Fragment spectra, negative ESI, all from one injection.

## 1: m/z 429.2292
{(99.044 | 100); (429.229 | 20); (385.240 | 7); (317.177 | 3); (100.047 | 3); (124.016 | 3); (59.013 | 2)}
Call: Tentative composition C25H33O6-. CE 27.5.

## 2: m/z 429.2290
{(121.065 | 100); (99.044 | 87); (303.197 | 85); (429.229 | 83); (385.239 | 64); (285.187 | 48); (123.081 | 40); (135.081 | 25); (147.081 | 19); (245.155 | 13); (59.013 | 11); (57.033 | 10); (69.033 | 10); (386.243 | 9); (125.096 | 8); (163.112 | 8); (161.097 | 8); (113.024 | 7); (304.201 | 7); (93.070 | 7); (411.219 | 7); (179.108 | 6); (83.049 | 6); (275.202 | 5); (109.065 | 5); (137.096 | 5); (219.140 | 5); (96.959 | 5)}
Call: C25H33O6-; most likely C25H34O6 as [M-H]-. No structure assigned. Class: Prenol lipids. CE 27.5.
Annotated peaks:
429.229 C25H33O6- (precursor)
411.219 C25H31O5- (H2O lost)
385.239 C24H33O4- (CO2 lost)
303.197 C19H27O3-
285.187 C19H25O2-
275.202 C18H27O2-
245.155 C16H21O2-
219.140 C14H19O2-
179.108 C11H15O2-
163.112 C11H15O-
161.097 C11H13O-
147.081 C10H11O-
135.081 C9H11O-

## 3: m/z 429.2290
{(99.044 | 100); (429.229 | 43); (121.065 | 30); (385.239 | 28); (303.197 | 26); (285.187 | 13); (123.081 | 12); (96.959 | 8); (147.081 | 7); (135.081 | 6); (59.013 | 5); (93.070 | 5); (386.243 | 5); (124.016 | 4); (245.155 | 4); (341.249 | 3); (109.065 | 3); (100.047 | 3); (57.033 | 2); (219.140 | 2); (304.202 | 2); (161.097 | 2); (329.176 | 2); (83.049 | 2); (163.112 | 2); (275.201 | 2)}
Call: C25H33O6-; most likely C25H34O6 as [M-H]-. No structure assigned. CE 27.5.

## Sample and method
Source given for the study: Solidago canadensis
Instrument: Q Exactive
Dataset: Reference metabolome of Solidago canadensis, several tissues, redundant spectra removed
